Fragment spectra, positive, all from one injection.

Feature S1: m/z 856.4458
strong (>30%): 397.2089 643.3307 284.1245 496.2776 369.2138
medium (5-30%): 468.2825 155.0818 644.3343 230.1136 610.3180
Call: C37H62N9O14+; most likely C37H61N9O14 as [M+H]+. No structure assigned. Likely class: Carboxylic acids and derivatives. RT 156 s.
Peaks: 155.0818 = C7H11N2O2+; 230.1136 = C9H16N3O4+
Ranked candidates for C37H61N9O14 [M+H]+: CCC(C)C(NC(=O)C(CCC(=O)O)NC(=O)CNC(=O)C1CCCN1C(=O)C(NC(=O)C(N)CC(N)=O)C(C)C)C(=O)NC(C(=O)NC(CCC(=O)O)C(=O)O)C(C)C (in silico) 0.07; CC(C)CC(NC(=O)C(CCC(=O)O)NC(=O)CNC(=O)C1CCCN1C(=O)C(NC(=O)C(N)CC(N)=O)C(C)C)C(=O)NC(C(=O)NC(CCC(=O)O)C(=O)O)C(C)C (in silico) 0.04; other 0.89

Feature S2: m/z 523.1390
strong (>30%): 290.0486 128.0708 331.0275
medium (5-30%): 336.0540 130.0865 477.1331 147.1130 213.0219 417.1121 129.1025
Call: Candidate ion formulas, none certain: C23H27N2O10S+ (96% of fragment height). Losses from the precursor: CH2O2 to 477.1331. Small ions: 147.1130 C6H15N2O2+, 130.0865 C6H12NO2+, 129.1025 C6H13N2O+, 128.0708 C6H10NO2+. RT 133 s.

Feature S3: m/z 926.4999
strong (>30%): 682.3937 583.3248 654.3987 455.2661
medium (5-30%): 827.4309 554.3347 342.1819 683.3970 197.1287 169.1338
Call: Tentatively CCC(C)C(NC(=O)C(Cc1ccccc1)NC(=O)C1CCCN1C(=O)C1CCCN1C(=O)C(N)C(C)C)C(=O)NC(CCC(N)=O)C(=O)N1CCCC1C(=O)NC(CCC(=O)O)C(=O)O or a related isomer (C45H67N9O12, [M+H]+). RT 207 s.
Peaks: 169.1338 = C9H17N2O+; 197.1287 = C10H17N2O2+; 342.1819 = C19H24N3O3+; 827.4309 = C40H59N8O11+ (loss of C5H9NO)

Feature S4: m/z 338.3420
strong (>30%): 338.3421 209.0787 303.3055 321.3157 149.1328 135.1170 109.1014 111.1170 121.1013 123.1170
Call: Ion formula C22H44NO+; adduct and structure open. RT 492 s.
Peaks: 109.1014 = C8H13+; 111.1170 = C8H15+; 121.1013 = C9H13+; 123.1170 = C9H15+; 135.1170 = C10H15+; 149.1328 = C11H17+; 303.3055 = C22H39+ (loss of H2O + NH3); 321.3157 = C22H41O+ (loss of NH3); 338.3421 = C22H44NO+ (precursor)

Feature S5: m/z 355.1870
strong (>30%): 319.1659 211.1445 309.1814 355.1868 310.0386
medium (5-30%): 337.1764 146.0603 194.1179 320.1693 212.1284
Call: C17H27N2O6+; most likely C17H26N2O6 as [M+H]+. No structure assigned. RT 136 s.
Peaks: 146.0603 = C9H8NO+; 194.1179 = C11H16NO2+; 211.1445 = C11H19N2O2+; 212.1284 = C11H18NO3+; 309.1814 = C16H25N2O4+ (loss of CH2O2); 319.1659 = C17H23N2O4+ (loss of 2 H2O); 337.1764 = C17H25N2O5+ (loss of H2O); 355.1868 = C17H27N2O6+ (precursor)
Ranked candidates for C17H26N2O6 [M+H]+: CC(C)CC1C(=O)N2CCCC2C2(O)OC(C(=O)O)(C(C)C)C(=O)N12 0.27; other 0.73

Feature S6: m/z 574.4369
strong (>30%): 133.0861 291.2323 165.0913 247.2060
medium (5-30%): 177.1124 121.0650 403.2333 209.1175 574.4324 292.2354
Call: Small ions: 133.0861 C6H13O3+, 121.0650 C8H9O+. RT 462 s.

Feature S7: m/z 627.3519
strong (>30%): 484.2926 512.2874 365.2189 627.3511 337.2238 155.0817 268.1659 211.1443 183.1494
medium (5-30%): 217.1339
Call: C32H47N6O7+; most likely C32H46N6O7 as [M+H]+. No structure assigned. Likely class: Polypeptides. RT 200 s.
Peaks: 155.0817 = C7H11N2O2+; 183.1494 = C10H19N2O+; 211.1443 = C11H19N2O2+; 217.1339 = C13H17N2O+; 268.1659 = C13H22N3O3+; 365.2189 = C18H29N4O4+; 484.2926 = C26H38N5O4+; 512.2874 = C27H38N5O5+; 627.3511 = C32H47N6O7+ (precursor)
Ranked candidates for C32H46N6O7 [M+H]+: CCC(C)C(NC(=O)C1CCCN1C(=O)CNC(=O)C1CCCN1C(=O)C(N)Cc1ccccc1)C(=O)N1CCCC1C(=O)O (in silico) 0.07; CC(C)CC(NC(=O)C1CCCN1C(=O)CNC(=O)C1CCCN1C(=O)C(N)Cc1ccccc1)C(=O)N1CCCC1C(=O)O (in silico) 0.05; other 0.88

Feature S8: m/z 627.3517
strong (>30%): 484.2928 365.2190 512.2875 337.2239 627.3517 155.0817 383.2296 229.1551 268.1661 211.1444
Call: C32H47N6O7+; most likely C32H46N6O7 as [M+H]+. No structure assigned. Likely class: Polypeptides. RT 211 s.
Peaks: 155.0817 = C7H11N2O2+; 211.1444 = C11H19N2O2+; 229.1551 = C11H21N2O3+; 268.1661 = C13H22N3O3+; 365.2190 = C18H29N4O4+; 383.2296 = C18H31N4O5+; 484.2928 = C26H38N5O4+; 512.2875 = C27H38N5O5+; 627.3517 = C32H47N6O7+ (precursor)
Ranked candidates for C32H46N6O7 [M+H]+: CCC(C)C(NC(=O)C1CCCN1C(=O)CNC(=O)C1CCCN1C(=O)C(N)Cc1ccccc1)C(=O)N1CCCC1C(=O)O (in silico) 0.07; CC(C)CC(NC(=O)C1CCCN1C(=O)CNC(=O)C1CCCN1C(=O)C(N)Cc1ccccc1)C(=O)N1CCCC1C(=O)O (in silico) 0.05; other 0.88

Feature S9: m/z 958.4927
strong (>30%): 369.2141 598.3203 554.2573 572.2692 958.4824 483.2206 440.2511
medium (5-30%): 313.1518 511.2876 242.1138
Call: Unassigned. RT 173 s.

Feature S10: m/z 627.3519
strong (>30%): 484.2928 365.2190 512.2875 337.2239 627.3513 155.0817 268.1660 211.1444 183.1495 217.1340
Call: C32H47N6O7+; most likely C32H46N6O7 as [M+H]+. No structure assigned. Likely class: Polypeptides. RT 195 s.
Peaks: 155.0817 = C7H11N2O2+; 183.1495 = C10H19N2O+; 211.1444 = C11H19N2O2+; 217.1340 = C13H17N2O+; 268.1660 = C13H22N3O3+; 365.2190 = C18H29N4O4+; 484.2928 = C26H38N5O4+; 512.2875 = C27H38N5O5+; 627.3513 = C32H47N6O7+ (precursor)
Ranked candidates for C32H46N6O7 [M+H]+: CCC(C)C(NC(=O)C1CCCN1C(=O)CNC(=O)C1CCCN1C(=O)C(N)Cc1ccccc1)C(=O)N1CCCC1C(=O)O (in silico) 0.07; CC(C)CC(NC(=O)C1CCCN1C(=O)CNC(=O)C1CCCN1C(=O)C(N)Cc1ccccc1)C(=O)N1CCCC1C(=O)O (in silico) 0.05; other 0.88

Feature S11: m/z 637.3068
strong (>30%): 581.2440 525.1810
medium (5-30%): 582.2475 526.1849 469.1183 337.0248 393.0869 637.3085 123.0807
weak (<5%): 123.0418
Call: Candidate ion formulas, none certain: C27H50NaO15+ (100% of fragment height). Losses from the precursor: C4H8 to 581.2440. Small ions: 123.0807 C8H11O+. RT 501 s.

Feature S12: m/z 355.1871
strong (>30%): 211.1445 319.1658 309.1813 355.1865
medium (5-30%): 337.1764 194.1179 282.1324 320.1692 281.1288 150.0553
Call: C17H27N2O6+; most likely C17H26N2O6 as [M+H]+. No structure assigned. RT 141 s.
Peaks: 150.0553 = C8H8NO2+; 194.1179 = C11H16NO2+; 211.1445 = C11H19N2O2+; 282.1324 = C14H20NO5+ (loss of C3H7NO); 309.1813 = C16H25N2O4+ (loss of CH2O2); 319.1658 = C17H23N2O4+ (loss of 2 H2O); 337.1764 = C17H25N2O5+ (loss of H2O); 355.1865 = C17H27N2O6+ (precursor)
Ranked candidates for C17H26N2O6 [M+H]+: CC(C)CC1C(=O)N2CCCC2C2(O)OC(C(=O)O)(C(C)C)C(=O)N12 0.43; CC(C)(CO)C(O)C(=O)NCCC(=O)NCCc1ccc(O)c(O)c1 0.03; other 0.54

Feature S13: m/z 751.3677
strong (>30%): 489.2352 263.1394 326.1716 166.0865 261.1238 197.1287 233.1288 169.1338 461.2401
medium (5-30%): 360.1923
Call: [M+H]+ of C38H50N6O10; probably CC(C)C(NC(=O)C1CCCN1C(=O)C(N)Cc1ccc(O)cc1)C(=O)NC(CCC(=O)O)C(=O)N1CCCC1C(=O)NC(Cc1ccccc1)C(=O)O or a near isomer. Likely class: Carboxylic acids and derivatives. RT 200 s.
Peaks: 166.0865 = C9H12NO2+; 169.1338 = C9H17N2O+; 197.1287 = C10H17N2O2+; 233.1288 = C13H17N2O2+; 261.1238 = C14H17N2O3+; 263.1394 = C14H19N2O3+; 326.1716 = C15H24N3O5+; 360.1923 = C19H26N3O4+; 489.2352 = C24H33N4O7+
Ranked candidates for C38H50N6O10 [M+H]+: CC(C)C(NC(=O)C1CCCN1C(=O)C(N)Cc1ccc(O)cc1)C(=O)NC(CCC(=O)O)C(=O)N1CCCC1C(=O)NC(Cc1ccccc1)C(=O)O 0.79; other 0.21

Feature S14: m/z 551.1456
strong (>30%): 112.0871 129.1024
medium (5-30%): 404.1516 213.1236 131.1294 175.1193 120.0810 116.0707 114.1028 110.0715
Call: Small ions: 131.1294 C5H15N4+, 129.1024 C6H13N2O+, 120.0810 C8H10N+, 116.0707 C5H10NO2+. RT 140 s.

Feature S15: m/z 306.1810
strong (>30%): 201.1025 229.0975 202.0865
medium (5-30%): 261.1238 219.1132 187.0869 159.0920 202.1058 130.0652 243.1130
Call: Candidate ion formulas, none certain: C16H24N3O3+ (83% of fragment height). Under C16H24N3O3+: main product ions: 261.1238 C14H17N2O3+, 243.1130 C14H15N2O2+, 229.0975 C13H13N2O2+, 219.1132 C12H15N2O2+, 202.0865 C12H12NO2+, 201.1025 C12H13N2O+, 187.0869 C11H11N2O+, 159.0920 C10H11N2+, 130.0652 C9H8N+. Losses from the precursor: C2H7N to 261.1238. RT 230 s.

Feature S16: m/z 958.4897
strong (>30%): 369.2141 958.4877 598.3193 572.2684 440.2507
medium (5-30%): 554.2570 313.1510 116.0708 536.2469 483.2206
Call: Small ions: 116.0708 C5H10NO2+. RT 173 s.

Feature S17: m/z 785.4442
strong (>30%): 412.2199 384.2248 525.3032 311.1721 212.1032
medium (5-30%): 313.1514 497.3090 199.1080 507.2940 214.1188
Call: No confident match or formula. RT 174 s.

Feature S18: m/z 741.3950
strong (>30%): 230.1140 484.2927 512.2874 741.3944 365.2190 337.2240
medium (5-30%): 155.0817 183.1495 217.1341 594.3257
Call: C36H53N8O9+; most likely C36H52N8O9 as [M+H]+. No structure assigned. RT 176 s.
Peaks: 155.0817 = C7H11N2O2+; 183.1495 = C10H19N2O+; 217.1341 = C13H17N2O+; 741.3944 = C36H53N8O9+ (precursor)
Ranked candidates for C36H52N8O9 [M+H]+: CCC(C)C(NC(=O)C1CCCN1C(=O)CNC(=O)C1CCCN1C(=O)C(N)Cc1ccccc1)C(=O)N1CCCC1C(=O)NC(CC(N)=O)C(=O)O 0.47; other 0.53

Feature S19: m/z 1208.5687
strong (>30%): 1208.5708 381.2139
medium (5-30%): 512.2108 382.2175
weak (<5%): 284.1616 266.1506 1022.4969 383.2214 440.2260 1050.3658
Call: Best ion formula, uncertain: C54H86N11O16S2+. This ion alone may not settle the call. RT 215 s.

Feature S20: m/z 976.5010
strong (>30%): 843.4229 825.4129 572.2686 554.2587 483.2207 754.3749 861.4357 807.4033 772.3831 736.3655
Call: Not annotated. RT 148 s.

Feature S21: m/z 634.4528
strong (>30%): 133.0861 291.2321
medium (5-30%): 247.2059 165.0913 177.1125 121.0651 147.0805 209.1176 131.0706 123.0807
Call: Tentatively Nonoxynol-9, CCCCCCCCCc1ccc(OCCOCCOCCOCCOCCOCCOCCOCCOCCO)cc1 (C33H60O10, [M+NH4]+). Likely class: Phenol ethers. RT 464 s.
Peaks: 121.0651 = C8H9O+; 123.0807 = C8H11O+; 131.0706 = C6H11O3+; 133.0861 = C6H13O3+; 147.0805 = C10H11O+; 165.0913 = C10H13O2+; 177.1125 = C8H17O4+; 209.1176 = C12H17O3+; 247.2059 = C17H27O+; 291.2321 = C19H31O2+
Ranked candidates for C33H60O10 [M+NH4]+: Nonoxynol-9, CCCCCCCCCc1ccc(OCCOCCOCCOCCOCCOCCOCCOCCOCCO)cc1 0.64; CCC(C)CC(C)(CC)c1ccc(OCCOCCOCCOCCOCCOCCOCCOCCOCCO)cc1 0.06; CCC(C)CCC(CC)c1ccc(OCCOCCOCCOCCOCCOCCOCCOCCOCCO)cc1 0.05; CCCCCCC(C)(C)c1ccc(OCCOCCOCCOCCOCCOCCOCCOCCOCCO)cc1 0.04; other 0.21

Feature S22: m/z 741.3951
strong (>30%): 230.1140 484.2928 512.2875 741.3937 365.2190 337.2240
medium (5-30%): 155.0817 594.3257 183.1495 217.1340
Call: Tentatively CCC(C)C(NC(=O)C1CCCN1C(=O)CNC(=O)C1CCCN1C(=O)C(N)Cc1ccccc1)C(=O)N1CCCC1C(=O)NC(CC(N)=O)C(=O)O or a related isomer (C36H52N8O9, [M+H]+). RT 189 s.
Peaks: 155.0817 = C7H11N2O2+; 183.1495 = C10H19N2O+; 217.1340 = C13H17N2O+; 741.3937 = C36H53N8O9+ (precursor)
Ranked candidates for C36H52N8O9 [M+H]+: CCC(C)C(NC(=O)C1CCCN1C(=O)CNC(=O)C1CCCN1C(=O)C(N)Cc1ccccc1)C(=O)N1CCCC1C(=O)NC(CC(N)=O)C(=O)O 0.55; CC(C)CC(NC(=O)C1CCCN1C(=O)CNC(=O)C1CCCN1C(=O)C(N)Cc1ccccc1)C(=O)N1CCCC1C(=O)NC(CC(N)=O)C(=O)O (in silico) 0.03; other 0.42

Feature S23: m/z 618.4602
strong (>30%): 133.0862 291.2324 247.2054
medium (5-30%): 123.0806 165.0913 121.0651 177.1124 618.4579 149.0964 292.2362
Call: Candidate ion formulas, none certain: C33H64NO9+ (92% of fragment height). Small ions: 149.0964 C10H13O+, 133.0862 C6H13O3+, 123.0806 C8H11O+, 121.0651 C8H9O+. RT 463 s.

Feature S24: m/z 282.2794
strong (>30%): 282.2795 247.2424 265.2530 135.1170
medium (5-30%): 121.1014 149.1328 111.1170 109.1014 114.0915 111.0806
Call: A weak lead: FA 18:1 amide, C18H35NO, [M+H]+. RT 493 s.
Peaks: 109.1014 = C8H13+; 111.0806 = C7H11O+; 111.1170 = C8H15+; 114.0915 = C6H12NO+; 121.1014 = C9H13+; 135.1170 = C10H15+; 149.1328 = C11H17+; 247.2424 = C18H31+ (loss of H2O + NH3); 265.2530 = C18H33O+ (loss of NH3); 282.2795 = C18H36NO+ (precursor)

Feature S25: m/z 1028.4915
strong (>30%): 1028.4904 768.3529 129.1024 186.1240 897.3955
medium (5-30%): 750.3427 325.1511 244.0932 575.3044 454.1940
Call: Small ions: 129.1024 C6H13N2O+. RT 158 s.

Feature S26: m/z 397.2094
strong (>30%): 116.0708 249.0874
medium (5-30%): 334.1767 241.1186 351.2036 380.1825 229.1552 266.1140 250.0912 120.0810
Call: C18H29N4O6+; most likely C18H28N4O6 as [M+H]+. No structure assigned. RT 153 s.
Peaks: 116.0708 = C5H10NO2+; 120.0810 = C8H10N+; 229.1552 = C11H21N2O3+; 241.1186 = C11H17N2O4+; 249.0874 = C12H13N2O4+; 266.1140 = C12H16N3O4+; 334.1767 = C17H24N3O4+ (loss of CH5NO2); 351.2036 = C17H27N4O4+ (loss of CH2O2); 380.1825 = C18H26N3O6+ (loss of NH3)

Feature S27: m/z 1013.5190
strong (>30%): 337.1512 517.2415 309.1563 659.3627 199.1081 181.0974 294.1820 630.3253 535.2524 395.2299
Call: No annotation. RT 172 s.

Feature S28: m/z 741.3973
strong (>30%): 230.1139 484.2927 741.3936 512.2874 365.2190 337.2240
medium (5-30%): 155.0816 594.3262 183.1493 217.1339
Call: Tentatively CCC(C)C(NC(=O)C1CCCN1C(=O)CNC(=O)C1CCCN1C(=O)C(N)Cc1ccccc1)C(=O)N1CCCC1C(=O)NC(CC(N)=O)C(=O)O or a related isomer (C36H52N8O9, [M+H]+). RT 191 s.
Peaks: 155.0816 = C7H11N2O2+; 183.1493 = C10H19N2O+; 217.1339 = C13H17N2O+; 741.3936 = C36H53N8O9+ (precursor)
Ranked candidates for C36H52N8O9 [M+H]+: CCC(C)C(NC(=O)C1CCCN1C(=O)CNC(=O)C1CCCN1C(=O)C(N)Cc1ccccc1)C(=O)N1CCCC1C(=O)NC(CC(N)=O)C(=O)O 0.55; CC(C)CC(NC(=O)C1CCCN1C(=O)CNC(=O)C1CCCN1C(=O)C(N)Cc1ccccc1)C(=O)N1CCCC1C(=O)NC(CC(N)=O)C(=O)O (in silico) 0.03; other 0.42

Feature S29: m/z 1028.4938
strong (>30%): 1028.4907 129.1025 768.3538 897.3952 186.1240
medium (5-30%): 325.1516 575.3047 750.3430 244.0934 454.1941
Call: Small ions: 129.1025 C6H13N2O+. RT 160 s.

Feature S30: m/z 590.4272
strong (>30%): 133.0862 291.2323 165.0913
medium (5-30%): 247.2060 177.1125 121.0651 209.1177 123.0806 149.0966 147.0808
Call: Tentatively CCCCCCCCCc1ccc(OCCOCCOCCOCCOCCOCCOCCOCCO)cc1 or a related isomer (C31H56O9, [M+NH4]+). RT 465 s.
Peaks: 121.0651 = C8H9O+; 123.0806 = C8H11O+; 147.0808 = C10H11O+; 149.0966 = C10H13O+; 165.0913 = C10H13O2+; 209.1177 = C12H17O3+; 247.2060 = C17H27O+; 291.2323 = C19H31O2+
Ranked candidates for C31H56O9 [M+NH4]+: CCCCCCCCCc1ccc(OCCOCCOCCOCCOCCOCCOCCOCCO)cc1 0.32; CCCCCCC(C)(C)c1ccc(OCCOCCOCCOCCOCCOCCOCCOCCO)cc1 0.06; CCC(C)CCC(CC)c1ccc(OCCOCCOCCOCCOCCOCCOCCOCCO)cc1 0.04; CCCCC(CCCC)c1ccc(OCCOCCOCCOCCOCCOCCOCCOCCO)cc1 0.04; CCCCCC(C)(CC)c1ccc(OCCOCCOCCOCCOCCOCCOCCOCCO)cc1 0.03; other 0.51

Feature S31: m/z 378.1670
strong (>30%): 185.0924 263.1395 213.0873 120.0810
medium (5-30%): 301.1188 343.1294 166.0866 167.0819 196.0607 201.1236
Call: Tentatively Asp-Pro-Phe, NC(CC(=O)O)C(=O)N1CCCC1C(=O)NC(Cc1ccccc1)C(=O)O or a related isomer (C18H23N3O6, [M+H]+). Likely class: Polypeptides. RT 127 s.
Peaks: 120.0810 = C8H10N+; 166.0866 = C9H12NO2+; 167.0819 = C8H11N2O2+; 185.0924 = C8H13N2O3+; 196.0607 = C9H10NO4+; 201.1236 = C9H17N2O3+; 213.0873 = C9H13N2O4+; 263.1395 = C14H19N2O3+; 301.1188 = C16H17N2O4+ (loss of C2H7NO2); 343.1294 = C18H19N2O5+ (loss of H2O + NH3)
Ranked candidates for C18H23N3O6 [M+H]+: Asp-Pro-Phe, NC(CC(=O)O)C(=O)N1CCCC1C(=O)NC(Cc1ccccc1)C(=O)O 0.54; other 0.46

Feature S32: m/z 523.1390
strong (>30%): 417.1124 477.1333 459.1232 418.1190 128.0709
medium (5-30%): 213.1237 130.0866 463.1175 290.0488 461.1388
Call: Candidate ion formulas, none certain: C19H27N2O15+ (94% of fragment height); C23H27N2O10S+ (94% of fragment height). Top candidate: [M+H]+ of C19H26N2O15. Under C19H27N2O15+: assigned ions: 477.1333 C18H25N2O13+, 463.1175 C17H23N2O13+, 461.1388 C18H25N2O12+, 459.1232 C18H23N2O12+, 418.1190 C13H24NO14+, 417.1124 C16H21N2O11+, 213.1237 C10H17N2O3+, 130.0866 C6H12NO2+, 128.0709 C6H10NO2+. Losses from the precursor: CH2O2 to 477.1333, C2H4O2 to 463.1175, CH2O2 + H2O to 459.1232. RT 149 s.

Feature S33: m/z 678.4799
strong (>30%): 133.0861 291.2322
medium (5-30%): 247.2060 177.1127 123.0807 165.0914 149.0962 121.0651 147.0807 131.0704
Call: Tentatively CCCCCCCCCc1ccc(OCCOCCOCCOCCOCCOCCOCCOCCOCCOCCO)cc1 or a related isomer (C35H64O11, [M+NH4]+). RT 463 s.
Peaks: 121.0651 = C8H9O+; 123.0807 = C8H11O+; 131.0704 = C6H11O3+; 133.0861 = C6H13O3+; 147.0807 = C10H11O+; 149.0962 = C10H13O+; 165.0914 = C10H13O2+; 177.1127 = C8H17O4+; 247.2060 = C17H27O+; 291.2322 = C19H31O2+
Ranked candidates for C35H64O11 [M+NH4]+: CCCCCCCCCc1ccc(OCCOCCOCCOCCOCCOCCOCCOCCOCCOCCO)cc1 0.20; CCCCCC(C)(CC)c1ccc(OCCOCCOCCOCCOCCOCCOCCOCCOCCOCCO)cc1 0.03; other 0.77

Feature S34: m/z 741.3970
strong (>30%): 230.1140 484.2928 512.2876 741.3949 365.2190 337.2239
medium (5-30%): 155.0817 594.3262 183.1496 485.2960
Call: C36H53N8O9+; most likely C36H52N8O9 as [M+H]+. No structure assigned. RT 179 s.
Peaks: 155.0817 = C7H11N2O2+; 183.1496 = C10H19N2O+; 741.3949 = C36H53N8O9+ (precursor)
Ranked candidates for C36H52N8O9 [M+H]+: CCC(C)C(NC(=O)C1CCCN1C(=O)CNC(=O)C1CCCN1C(=O)C(N)Cc1ccccc1)C(=O)N1CCCC1C(=O)NC(CC(N)=O)C(=O)O 0.47; other 0.53

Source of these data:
Organism: Streptomyces sp.
Mass spectrometer: Q Exactive
Sample: material: culture extract; medium: ISP-2 agar; extract: methanol; method: C18 reversed phase, positive mode DDA, Q Exactive; time: 14 days
Title: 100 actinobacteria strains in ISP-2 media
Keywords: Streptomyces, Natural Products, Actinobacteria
